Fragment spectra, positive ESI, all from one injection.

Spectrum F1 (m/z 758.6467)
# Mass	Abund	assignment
371.316	26	C22H43O4+
299.061	5
259.190	24	C14H27O4+ (piece *OC(=O)CCCCC(=O)OCC(CC)CCCC)
241.179	8
147.065	77	C6H11O4+
129.055	100	C6H9O3+
111.044	54	C6H7O2+
101.060	31	C5H9O2+
83.050	5	C5H7O+
Assignment: Likely Di(2-ethylhexyl) adipate, CCCCC(CC)COC(=O)CCCCC(=O)OCC(CC)CCCC (C22H42O4, [2M+NH4]+). This ion alone may not settle the call. Elutes at 9.6 min.

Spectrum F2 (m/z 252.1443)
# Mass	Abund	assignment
252.144	100	C10H22NO6+ (precursor)
217.107	4	C10H17O5+ (H2O + NH3 lost)
132.102	13	C6H14NO2+
104.107	80	C5H14NO+
103.039	5	C4H7O3+
86.097	4	C5H12N+
Assignment: C10H22NO6+; most likely C10H22NO6 as [M]+. No structure assigned. Elutes at 9.6 min.
Chance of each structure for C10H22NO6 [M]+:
  C[N+](C)(C)CCOC(=O)C(O)C(O)C(O)CO (in silico) 0.20
  none of these 0.80

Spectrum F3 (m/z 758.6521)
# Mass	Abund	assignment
371.316	21	C22H43O4+
259.190	22	C14H27O4+ (piece *OC(=O)CCCCC(=O)OCC(CC)CCCC)
241.180	8	C14H25O3+ (piece *C(=O)CCCCC(=O)OCC(CC)CCCC)
147.065	81	C6H11O4+
129.055	100	C6H9O3+
111.044	64	C6H7O2+
101.060	35	C5H9O2+
83.050	6	C5H7O+
Assignment: Likely Di(2-ethylhexyl) adipate, CCCCC(CC)COC(=O)CCCCC(=O)OCC(CC)CCCC (C22H42O4, [2M+NH4]+). This ion alone may not settle the call. Elutes at 9.6 min.

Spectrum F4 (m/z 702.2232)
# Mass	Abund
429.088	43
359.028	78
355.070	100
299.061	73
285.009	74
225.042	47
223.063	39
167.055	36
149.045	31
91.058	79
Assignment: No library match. No formula scored well. Low-mass fragments fit 149.045 C5H9O5+. Elutes at 9.6 min.

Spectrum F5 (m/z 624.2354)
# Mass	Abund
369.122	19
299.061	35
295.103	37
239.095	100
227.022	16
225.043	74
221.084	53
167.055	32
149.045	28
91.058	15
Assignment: Likely siloxane background ion. Elutes at 9.6 min.

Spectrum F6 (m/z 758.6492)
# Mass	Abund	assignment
371.315	22	C22H43O4+
259.190	22	C14H27O4+ (piece *OC(=O)CCCCC(=O)OCC(CC)CCCC)
241.179	7	C14H25O3+ (piece *C(=O)CCCCC(=O)OCC(CC)CCCC)
147.065	73	C6H11O4+
129.055	100	C6H9O3+
111.044	59	C6H7O2+
101.060	28	C5H9O2+
83.050	5	C5H7O+
Assignment: Likely Di(2-ethylhexyl) adipate, CCCCC(CC)COC(=O)CCCCC(=O)OCC(CC)CCCC (C22H42O4, [2M+NH4]+). Class: Fatty Acyls. This ion alone may not settle the call. Elutes at 9.6 min.

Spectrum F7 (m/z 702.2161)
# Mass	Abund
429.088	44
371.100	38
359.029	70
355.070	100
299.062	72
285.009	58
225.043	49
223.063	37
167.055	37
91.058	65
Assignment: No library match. No formula scored well. Elutes at 9.6 min.

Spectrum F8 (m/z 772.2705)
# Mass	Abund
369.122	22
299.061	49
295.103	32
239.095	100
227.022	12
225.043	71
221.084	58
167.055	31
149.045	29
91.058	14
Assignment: Likely siloxane background ion. Elutes at 9.6 min.

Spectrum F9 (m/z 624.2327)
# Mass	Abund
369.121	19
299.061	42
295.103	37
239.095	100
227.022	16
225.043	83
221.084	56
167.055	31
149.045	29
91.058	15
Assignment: Likely siloxane background ion. Elutes at 9.6 min.

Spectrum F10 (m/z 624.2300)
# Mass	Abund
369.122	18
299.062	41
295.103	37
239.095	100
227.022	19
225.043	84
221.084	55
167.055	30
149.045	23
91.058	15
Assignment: Likely siloxane background ion. Elutes at 9.6 min.

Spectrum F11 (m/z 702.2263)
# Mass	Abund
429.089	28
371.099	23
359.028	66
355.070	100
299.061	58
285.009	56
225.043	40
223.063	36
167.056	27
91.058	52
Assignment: Likely siloxane background ion. Elutes at 9.6 min.

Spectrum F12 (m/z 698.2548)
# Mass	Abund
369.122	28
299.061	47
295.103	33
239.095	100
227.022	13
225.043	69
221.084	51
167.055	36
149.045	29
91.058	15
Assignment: Likely siloxane background ion. Elutes at 9.6 min.

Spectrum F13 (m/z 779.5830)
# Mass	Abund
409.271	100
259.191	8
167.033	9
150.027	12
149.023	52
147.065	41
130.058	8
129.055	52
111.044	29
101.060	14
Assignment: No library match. No formula scored well. Low-mass fragments fit 129.055 C6H9O3+, 111.044 C6H7O2+, 101.060 C5H9O2+. Elutes at 9.6 min.

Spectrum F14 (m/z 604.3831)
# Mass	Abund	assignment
475.231	5
263.164	75	C16H23O3+ (piece *CCOC(=O)CCc1cc(C)c(O)c(C(C)(C)C)c1)
219.139	7	C14H19O2+ (piece *C(=O)CCc1cc(C)c(O)c(C(C)(C)C)c1)
207.101	60	C12H15O3+
177.127	100	C12H17O+ (piece *Cc1cc(C)c(O)c(C(C)(C)C)c1)
163.075	13	C10H11O2+
121.065	17	C8H9O+
87.045	39	C4H7O2+
Assignment: Likely Cc1cc(CCC(=O)OCCOCCOCCOC(=O)CCc2cc(C)c(O)c(C(C)(C)C)c2)cc(C(C)(C)C)c1O (C34H50O8, [M+NH4]+). Class: Benzene and substituted derivatives. Elutes at 9.6 min.
Chance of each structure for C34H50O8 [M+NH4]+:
  Cc1cc(CCC(=O)OCCOCCOCCOC(=O)CCc2cc(C)c(O)c(C(C)(C)C)c2)cc(C(C)(C)C)c1O 0.85
  none of these 0.15

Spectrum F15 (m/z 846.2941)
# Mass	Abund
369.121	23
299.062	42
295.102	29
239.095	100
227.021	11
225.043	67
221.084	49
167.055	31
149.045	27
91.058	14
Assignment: Likely siloxane background ion. Elutes at 9.6 min.

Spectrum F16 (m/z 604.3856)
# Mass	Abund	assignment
475.235	4	C26H35O8+
263.164	71	C16H23O3+ (piece *CCOC(=O)CCc1cc(C)c(O)c(C(C)(C)C)c1)
219.138	8	C14H19O2+ (piece *C(=O)CCc1cc(C)c(O)c(C(C)(C)C)c1)
207.102	67	C12H15O3+
177.127	100	C12H17O+ (piece *Cc1cc(C)c(O)c(C(C)(C)C)c1)
163.075	11	C10H11O2+
121.065	17	C8H9O+
87.045	36	C4H7O2+
Assignment: Likely Cc1cc(CCC(=O)OCCOCCOCCOC(=O)CCc2cc(C)c(O)c(C(C)(C)C)c2)cc(C(C)(C)C)c1O (C34H50O8, [M+NH4]+). Class: Benzene and substituted derivatives. Elutes at 9.6 min.
Chance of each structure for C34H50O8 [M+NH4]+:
  Cc1cc(CCC(=O)OCCOCCOCCOC(=O)CCc2cc(C)c(O)c(C(C)(C)C)c2)cc(C(C)(C)C)c1O 0.85
  none of these 0.15

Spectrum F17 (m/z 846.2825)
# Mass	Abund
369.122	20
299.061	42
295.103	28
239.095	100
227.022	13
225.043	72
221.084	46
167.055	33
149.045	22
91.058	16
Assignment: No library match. No formula scored well. Low-mass fragments fit 149.045 C5H9O5+. Elutes at 9.6 min.

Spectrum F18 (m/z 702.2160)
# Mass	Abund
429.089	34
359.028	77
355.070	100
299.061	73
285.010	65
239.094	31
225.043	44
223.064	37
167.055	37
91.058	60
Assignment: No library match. No formula scored well. Elutes at 9.6 min.

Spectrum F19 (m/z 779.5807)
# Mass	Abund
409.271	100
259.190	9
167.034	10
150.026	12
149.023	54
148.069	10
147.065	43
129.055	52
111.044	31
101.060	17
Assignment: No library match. No formula scored well. Low-mass fragments fit 111.044 C6H7O2+, 101.060 C5H9O2+. Elutes at 9.7 min.

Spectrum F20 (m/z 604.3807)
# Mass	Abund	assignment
263.164	71	C16H23O3+ (piece *CCOC(=O)CCc1cc(C)c(O)c(C(C)(C)C)c1)
219.138	7	C14H19O2+ (piece *C(=O)CCc1cc(C)c(O)c(C(C)(C)C)c1)
207.102	60	C12H15O3+
177.127	100	C12H17O+ (piece *Cc1cc(C)c(O)c(C(C)(C)C)c1)
163.075	12	C10H11O2+
121.065	16	C8H9O+
87.045	33	C4H7O2+
Assignment: Likely Cc1cc(CCC(=O)OCCOCCOCCOC(=O)CCc2cc(C)c(O)c(C(C)(C)C)c2)cc(C(C)(C)C)c1O (C34H50O8, [M+NH4]+). Class: Benzene and substituted derivatives. Elutes at 9.7 min.
Chance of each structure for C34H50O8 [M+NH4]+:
  Cc1cc(CCC(=O)OCCOCCOCCOC(=O)CCc2cc(C)c(O)c(C(C)(C)C)c2)cc(C(C)(C)C)c1O 0.85
  none of these 0.15

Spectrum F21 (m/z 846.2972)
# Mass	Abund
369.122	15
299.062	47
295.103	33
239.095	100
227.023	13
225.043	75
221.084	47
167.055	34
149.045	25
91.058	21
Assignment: Likely siloxane background ion. Elutes at 9.7 min.

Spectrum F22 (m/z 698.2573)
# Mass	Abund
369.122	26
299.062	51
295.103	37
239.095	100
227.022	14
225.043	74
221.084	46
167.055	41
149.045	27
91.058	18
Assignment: Likely siloxane background ion. Elutes at 9.7 min.

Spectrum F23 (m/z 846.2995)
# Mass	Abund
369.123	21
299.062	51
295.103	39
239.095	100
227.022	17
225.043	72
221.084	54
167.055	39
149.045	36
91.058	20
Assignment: Likely siloxane background ion. Elutes at 9.7 min.

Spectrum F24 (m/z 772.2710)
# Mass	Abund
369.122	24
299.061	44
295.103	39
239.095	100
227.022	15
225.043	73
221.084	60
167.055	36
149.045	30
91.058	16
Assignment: Likely siloxane background ion. Elutes at 9.7 min.

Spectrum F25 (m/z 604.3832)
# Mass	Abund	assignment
263.164	75	C16H23O3+ (piece *CCOC(=O)CCc1cc(C)c(O)c(C(C)(C)C)c1)
219.138	7	C14H19O2+ (piece *C(=O)CCc1cc(C)c(O)c(C(C)(C)C)c1)
207.102	62	C12H15O3+
177.127	100	C12H17O+ (piece *Cc1cc(C)c(O)c(C(C)(C)C)c1)
163.075	11	C10H11O2+
121.065	15	C8H9O+
87.045	34	C4H7O2+
Assignment: Likely Cc1cc(CCC(=O)OCCOCCOCCOC(=O)CCc2cc(C)c(O)c(C(C)(C)C)c2)cc(C(C)(C)C)c1O (C34H50O8, [M+NH4]+). Class: Benzene and substituted derivatives. Elutes at 9.7 min.
Chance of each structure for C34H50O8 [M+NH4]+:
  Cc1cc(CCC(=O)OCCOCCOCCOC(=O)CCc2cc(C)c(O)c(C(C)(C)C)c2)cc(C(C)(C)C)c1O 0.85
  none of these 0.15

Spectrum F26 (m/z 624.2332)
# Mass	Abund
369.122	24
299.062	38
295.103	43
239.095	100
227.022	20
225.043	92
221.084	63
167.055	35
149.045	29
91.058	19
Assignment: Likely siloxane background ion. Elutes at 9.7 min.

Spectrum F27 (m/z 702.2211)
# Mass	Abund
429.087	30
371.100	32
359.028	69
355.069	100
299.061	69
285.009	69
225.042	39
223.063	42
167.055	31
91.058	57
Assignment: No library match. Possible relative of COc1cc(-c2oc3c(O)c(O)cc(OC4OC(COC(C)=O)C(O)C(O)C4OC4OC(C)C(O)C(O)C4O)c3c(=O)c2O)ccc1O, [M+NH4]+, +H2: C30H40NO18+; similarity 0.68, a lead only. No formula scored well. Elutes at 9.7 min.

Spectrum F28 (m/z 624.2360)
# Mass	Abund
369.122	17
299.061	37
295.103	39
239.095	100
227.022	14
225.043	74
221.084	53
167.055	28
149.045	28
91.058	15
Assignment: Likely siloxane background ion. Elutes at 9.7 min.

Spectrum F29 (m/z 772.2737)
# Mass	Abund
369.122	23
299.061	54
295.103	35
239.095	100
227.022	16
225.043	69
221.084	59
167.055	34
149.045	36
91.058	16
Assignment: Likely siloxane background ion. Elutes at 9.7 min.

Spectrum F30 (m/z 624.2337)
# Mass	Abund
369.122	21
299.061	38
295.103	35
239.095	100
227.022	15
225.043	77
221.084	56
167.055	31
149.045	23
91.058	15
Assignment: Likely siloxane background ion. Elutes at 9.7 min.

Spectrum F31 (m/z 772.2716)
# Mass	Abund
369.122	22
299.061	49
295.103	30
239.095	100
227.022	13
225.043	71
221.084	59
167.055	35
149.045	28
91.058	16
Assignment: Likely siloxane background ion. Elutes at 9.7 min.

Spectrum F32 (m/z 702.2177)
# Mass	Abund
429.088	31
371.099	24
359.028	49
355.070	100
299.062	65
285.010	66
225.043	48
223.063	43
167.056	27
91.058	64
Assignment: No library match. No formula scored well. Elutes at 9.8 min.

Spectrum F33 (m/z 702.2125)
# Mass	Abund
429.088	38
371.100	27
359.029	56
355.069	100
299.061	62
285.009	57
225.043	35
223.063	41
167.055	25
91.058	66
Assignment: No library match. No formula scored well. Elutes at 9.8 min.

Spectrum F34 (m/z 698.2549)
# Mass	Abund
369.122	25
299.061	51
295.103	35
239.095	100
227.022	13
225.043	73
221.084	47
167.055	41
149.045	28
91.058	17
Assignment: Likely siloxane background ion. Elutes at 9.8 min.

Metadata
MS platform: Q Exactive
Sample: run type: blank
Title: Iron titration into siderophore standards - negative ionization
Accession: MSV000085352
